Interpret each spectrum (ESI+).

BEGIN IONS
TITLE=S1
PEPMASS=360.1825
86.0955 7
105.0340 66 C7H5O+
106.0183 4
106.0372 6
154.0912 4
158.9332 7
163.0759 100 C10H11O2+
164.0841 4
178.1045 4
193.1031 4 C15H13+
197.1096 7
228.9787 5
254.9667 5
261.1113 7
285.1433 5
289.0756 6
317.0995 5
358.2011 4
END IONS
The ion is C20H26NO5+. A better scan would help confirm this. Confidence 0.97. Eluted at 102 s.

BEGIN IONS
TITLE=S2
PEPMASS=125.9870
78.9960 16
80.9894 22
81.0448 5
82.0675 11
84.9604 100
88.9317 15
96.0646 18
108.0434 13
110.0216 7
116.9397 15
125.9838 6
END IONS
Reads as inorganic or metal-containing ion. A better scan would help confirm this. Confidence 0.78. Eluted at 90 s.

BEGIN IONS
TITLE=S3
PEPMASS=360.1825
77.0382 6 C6H5+
80.9481 3
95.0492 5 C6H7O+
105.0343 73 C7H5O+
114.0989 5
119.0885 6
163.0755 100 C10H11O2+
164.0806 11
177.9984 5
178.9597 5
188.0670 4
201.8602 5
230.0733 4
244.1014 7
286.0501 3
289.0979 4
306.0009 4
326.1654 5
END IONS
The ion is C20H26NO5+. A better scan would help confirm this. Confidence 0.96. Eluted at 96 s.

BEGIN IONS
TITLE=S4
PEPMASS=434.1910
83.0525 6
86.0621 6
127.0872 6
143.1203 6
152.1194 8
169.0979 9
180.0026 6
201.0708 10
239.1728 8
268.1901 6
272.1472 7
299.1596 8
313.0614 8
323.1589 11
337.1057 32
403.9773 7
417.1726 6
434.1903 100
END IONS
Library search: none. No formula scored well. Fragments with one fitting formula: 127.0872 C6H11N2O+. Eluted at 102 s.

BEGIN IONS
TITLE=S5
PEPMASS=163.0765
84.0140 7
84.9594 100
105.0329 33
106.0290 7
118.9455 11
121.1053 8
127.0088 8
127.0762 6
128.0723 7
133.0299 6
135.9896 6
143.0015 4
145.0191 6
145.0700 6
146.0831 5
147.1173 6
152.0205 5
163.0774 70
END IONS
Ion formula probably C10H11O2+. A better scan would help confirm this. Some main peaks are unassigned, so the spectrum may be mixed. Eluted at 89 s.

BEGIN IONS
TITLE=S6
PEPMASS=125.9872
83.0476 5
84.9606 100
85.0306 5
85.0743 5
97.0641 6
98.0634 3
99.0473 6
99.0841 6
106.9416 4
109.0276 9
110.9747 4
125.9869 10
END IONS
Reads as inorganic or metal-containing ion. Confidence 0.80. Eluted at 91 s.

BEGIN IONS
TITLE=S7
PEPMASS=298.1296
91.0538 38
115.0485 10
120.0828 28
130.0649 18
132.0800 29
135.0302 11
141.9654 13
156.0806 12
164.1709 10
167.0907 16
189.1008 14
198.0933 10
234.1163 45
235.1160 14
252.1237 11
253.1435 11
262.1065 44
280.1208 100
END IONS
Ion formula probably C14H20NO6+. Eluted at 88 s.

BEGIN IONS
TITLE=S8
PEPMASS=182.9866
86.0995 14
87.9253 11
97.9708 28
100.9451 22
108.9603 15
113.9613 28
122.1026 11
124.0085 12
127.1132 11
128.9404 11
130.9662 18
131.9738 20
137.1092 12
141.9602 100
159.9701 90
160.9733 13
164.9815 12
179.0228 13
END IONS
Reads as inorganic or metal-containing ion. Confidence 0.65. Eluted at 85 s.

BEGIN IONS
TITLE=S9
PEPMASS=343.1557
100.0259 5
105.0324 65
146.9971 6
154.9953 4
155.1219 5
156.0327 5
163.0769 100 C10H11O2+
164.0742 14
165.0832 9
173.0908 5
193.1037 4
215.0264 5
238.8903 7
245.0324 5
266.0430 4
283.0326 4
296.1230 6
297.0227 4
END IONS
Likely Di(propylene glycol) dibenzoate, CC(COCC(C)OC(=O)c1ccccc1)OC(=O)c1ccccc1 or a close isomer (C20H22O5, [M+H]+). A better scan would help confirm this. Confidence 0.71. Eluted at 86 s.
Possible structures for C20H22O5 [M+H]+ (probability): Di(propylene glycol) dibenzoate, CC(COCC(C)OC(=O)c1ccccc1)OC(=O)c1ccccc1: 47% | 3-(2-benzoyloxypropoxy)propyl benzoate, CC(COCCCOC(=O)c1ccccc1)OC(=O)c1ccccc1: 12% | 2-(2-benzoyloxypropoxy)propyl benzoate, CC(COC(=O)c1ccccc1)OCC(C)OC(=O)c1ccccc1: 10% | 3-(3-benzoyloxypropoxy)propyl benzoate, O=C(OCCCOCCCOC(=O)c1ccccc1)c1ccccc1: 7% | none of these: 24%

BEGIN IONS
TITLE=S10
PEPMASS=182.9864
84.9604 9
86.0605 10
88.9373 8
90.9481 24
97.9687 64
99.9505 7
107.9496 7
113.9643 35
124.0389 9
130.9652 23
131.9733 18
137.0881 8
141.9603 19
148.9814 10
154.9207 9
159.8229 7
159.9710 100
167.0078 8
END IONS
Reads as inorganic or metal-containing ion. Confidence 0.65. Eluted at 92 s.

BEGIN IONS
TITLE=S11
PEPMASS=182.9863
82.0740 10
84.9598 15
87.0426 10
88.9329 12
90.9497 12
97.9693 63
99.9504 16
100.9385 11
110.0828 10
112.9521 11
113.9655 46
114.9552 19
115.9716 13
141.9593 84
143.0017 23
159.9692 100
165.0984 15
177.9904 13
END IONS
Reads as inorganic or metal-containing ion. Confidence 0.65. Eluted at 93 s.

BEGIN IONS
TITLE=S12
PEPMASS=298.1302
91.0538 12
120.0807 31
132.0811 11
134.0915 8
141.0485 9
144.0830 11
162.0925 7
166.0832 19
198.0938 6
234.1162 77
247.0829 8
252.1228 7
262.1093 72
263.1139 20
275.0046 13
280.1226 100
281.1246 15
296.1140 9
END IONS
The ion is C14H20NO6+. A better scan would help confirm this. Eluted at 91 s.

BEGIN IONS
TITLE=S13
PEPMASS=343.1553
105.0346 100 C7H5O+
106.0409 4
132.1030 4
139.0094 5
145.0737 7
163.0751 26
164.0802 12
171.1526 5
182.9987 5
186.0172 4
198.9613 4
229.0740 4
243.0402 8
254.1457 4
267.0551 4
296.1398 4
313.1263 4
341.2702 7
END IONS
Likely Di(propylene glycol) dibenzoate, CC(COCC(C)OC(=O)c1ccccc1)OC(=O)c1ccccc1 or a close isomer (C20H22O5, [M+H]+). Likely class: Benzene and substituted derivatives. Confidence 0.74. Eluted at 90 s.
Possible structures for C20H22O5 [M+H]+ (probability): Di(propylene glycol) dibenzoate, CC(COCC(C)OC(=O)c1ccccc1)OC(=O)c1ccccc1: 45% | 2-(2-benzoyloxypropoxy)propyl benzoate, CC(COC(=O)c1ccccc1)OCC(C)OC(=O)c1ccccc1: 6% | 3-(2-benzoyloxypropoxy)propyl benzoate, CC(COCCCOC(=O)c1ccccc1)OC(=O)c1ccccc1: 3% | none of these: 46%

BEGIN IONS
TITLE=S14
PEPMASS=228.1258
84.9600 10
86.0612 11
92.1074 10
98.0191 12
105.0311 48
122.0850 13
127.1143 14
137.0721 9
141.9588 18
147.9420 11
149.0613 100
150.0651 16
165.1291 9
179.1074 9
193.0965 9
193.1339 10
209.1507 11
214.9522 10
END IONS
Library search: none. No formula scored well. Fragments with one fitting formula: 165.1291 C11H17O+, 86.0612 C4H8NO+. Eluted at 98 s.

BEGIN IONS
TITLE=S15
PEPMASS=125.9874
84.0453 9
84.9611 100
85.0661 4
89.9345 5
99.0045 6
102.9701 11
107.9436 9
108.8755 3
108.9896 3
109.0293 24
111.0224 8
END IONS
Reads as calcium adduct ion (CaC3H4NO2+). Confidence 0.65. Eluted at 87 s.

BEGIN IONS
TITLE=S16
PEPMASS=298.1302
79.0559 15
85.0305 17
87.0340 14
91.0124 17
99.0426 13
105.0554 13 C4H9O3+
120.0811 72 C8H10N+
130.0668 19
132.0830 53
137.0240 23 C7H5O3+
162.0904 20
163.0813 14
173.1119 16
178.0894 15
234.1138 92 C13H16NO3+ (loss of CH2O2 + H2O)
257.1516 15
262.1165 58
280.1192 100 C14H18NO5+ (loss of H2O)
END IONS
Ion formula probably C14H20NO6+. Confidence 0.84. Eluted at 89 s.

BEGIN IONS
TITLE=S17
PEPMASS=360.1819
77.0410 4
86.0986 5
95.0888 7
105.0328 33
106.0393 8
141.0710 7 C11H9+
152.9671 5
163.0766 100 C10H11O2+
164.0798 31
174.0747 5
187.0127 7
191.0699 12
199.1497 7 C15H19+
217.0437 6
222.0032 6
261.1074 19
263.0707 5
274.0139 8
END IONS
The ion is C20H26NO5+. A better scan would help confirm this. Confidence 0.96. Eluted at 100 s.

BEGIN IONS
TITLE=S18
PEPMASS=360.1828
105.0337 71 C7H5O+
106.0379 20
156.9835 7
163.0763 100 C10H11O2+
164.0812 9
165.0908 7
173.9483 6
187.1197 5
201.1333 6
216.1227 5
219.0228 5
241.0370 5
297.1343 5
301.0977 5
305.1594 7
305.2419 6
331.2211 5
345.9859 5
END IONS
The ion is C20H26NO5+. A better scan would help confirm this. Confidence 0.97. Eluted at 101 s.

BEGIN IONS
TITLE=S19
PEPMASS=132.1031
84.9594 25
86.0750 6
86.0969 100 C5H12N+ (loss of CH2O2)
115.0381 7
132.1007 20
END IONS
Likely formula C6H13NO2 ([M+H]+, ion C6H14NO2+). Likely class: Carboxylic acids and derivatives. Confidence 0.77. Eluted at 92 s.
Possible structures for C6H13NO2 [M+H]+ (probability): Leucine, CC(C)CC(N)C(=O)O: 27% | Isoleucine, CCC(C)C(N)C(=O)O: 4% | none of these: 69%

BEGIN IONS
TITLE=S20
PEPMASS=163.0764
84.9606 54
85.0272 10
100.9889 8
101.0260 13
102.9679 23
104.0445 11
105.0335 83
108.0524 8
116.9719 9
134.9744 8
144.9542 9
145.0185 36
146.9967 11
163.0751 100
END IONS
The ion is C10H11O2+. Possibly formed in the source. Eluted at 88 s.

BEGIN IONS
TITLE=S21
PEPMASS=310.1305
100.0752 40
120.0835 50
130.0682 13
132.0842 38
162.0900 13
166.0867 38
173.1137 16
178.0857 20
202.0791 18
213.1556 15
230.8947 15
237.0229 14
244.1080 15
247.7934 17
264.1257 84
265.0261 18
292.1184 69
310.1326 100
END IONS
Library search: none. No formula scored well. Neutral losses: CH2O2 to 264.1257. Eluted at 89 s.

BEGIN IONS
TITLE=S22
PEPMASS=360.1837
77.0392 5 C6H5+
105.0354 25
163.0766 100 C10H11O2+
164.0777 17
169.0934 6
170.9157 4
173.9873 5
178.8815 6
191.0794 6
214.1562 4
215.0269 5
261.1177 4
283.2115 4
285.1729 5
303.0378 7
331.2139 6
344.1349 5
344.9691 5
END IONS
The ion is C20H26NO5+. A better scan would help confirm this. Confidence 0.94. Eluted at 99 s.

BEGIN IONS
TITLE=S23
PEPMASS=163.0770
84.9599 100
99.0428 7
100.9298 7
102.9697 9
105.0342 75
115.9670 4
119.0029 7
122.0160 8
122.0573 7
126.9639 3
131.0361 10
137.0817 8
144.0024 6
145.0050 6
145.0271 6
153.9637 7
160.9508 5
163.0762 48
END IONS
The ion is C10H11O2+. Possibly formed in the source. Eluted at 87 s.

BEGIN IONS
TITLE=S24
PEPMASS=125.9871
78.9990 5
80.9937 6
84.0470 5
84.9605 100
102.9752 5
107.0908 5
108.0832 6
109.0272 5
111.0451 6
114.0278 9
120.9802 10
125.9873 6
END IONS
Reads as calcium adduct ion (CaC3H4NO2+). Confidence 0.65. Eluted at 94 s.

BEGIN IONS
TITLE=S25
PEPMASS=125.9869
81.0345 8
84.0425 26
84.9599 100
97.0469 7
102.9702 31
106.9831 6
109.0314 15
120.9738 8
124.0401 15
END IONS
Reads as calcium adduct ion (CaC3H4NO2+). Confidence 0.65. Eluted at 102 s.

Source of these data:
Organism: Homo sapiens
MS platform: maXis
Clinical group: vaginal birth
Extract: 90% EtOH
Treatment: antibiotic use within <6 months
Material: stool
Project: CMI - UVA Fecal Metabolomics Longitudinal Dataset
